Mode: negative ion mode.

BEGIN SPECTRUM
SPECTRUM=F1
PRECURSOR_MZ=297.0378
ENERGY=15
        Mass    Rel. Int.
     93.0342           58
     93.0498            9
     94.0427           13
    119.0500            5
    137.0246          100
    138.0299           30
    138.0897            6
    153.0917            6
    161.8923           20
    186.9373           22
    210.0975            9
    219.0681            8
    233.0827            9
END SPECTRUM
Formula candidates: C12H13N2O3S2- (63% of fragment height). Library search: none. It comes off at 280 s.

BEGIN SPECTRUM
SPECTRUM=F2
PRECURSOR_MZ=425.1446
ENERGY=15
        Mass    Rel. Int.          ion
     72.9930          100     C2HO3-
     85.0298           34    C4H5O2-
     89.0248           39    C3H5O3-
     99.0070           19
    113.0250           18    C5H5O3-
    133.0145           17    C4H5O5-
    134.9635           18
    154.9979           82
    190.0633           14
    206.8505           12
    251.1674           14
    258.2468           12
    383.1704           56
    384.1691           35
END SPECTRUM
Best ion formula, uncertain: C20H25O10-. It comes off at 284 s.

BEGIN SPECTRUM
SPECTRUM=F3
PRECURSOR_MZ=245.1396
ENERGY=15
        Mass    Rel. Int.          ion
    131.0364           40    C5H7O4-
    136.9489           25
    165.1290           79 C11H17O- (CH4O4 lost)
    177.0923          100 C11H13O2- (CH8O3 lost)
    180.9126           53
    183.1382           68 C11H19O2- (CH2O3 lost)
    208.8652           60
    227.1307           26 C12H19O4- (H2O lost)
    245.1409           65  precursor
END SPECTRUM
Best ion formula, uncertain: C12H21O5-. It comes off at 281 s.
Chance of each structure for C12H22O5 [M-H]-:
  0.22 6-hydroxydodecanedioic acid, O=C(O)CCCCCC(O)CCCCC(=O)O
  0.16 3-hydroxydodecanedioic acid, O=C(O)CCCCCCCCC(O)CC(=O)O
  0.10 2-hydroxydodecanedioic acid, O=C(O)CCCCCCCCCC(O)C(=O)O
  0.03 4-hydroxydodecanedioic acid, O=C(O)CCCCCCCC(O)CCC(=O)O (in silico)
  0.49 other

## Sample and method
Mass spectrometer: Waters SYNAPT G2-S
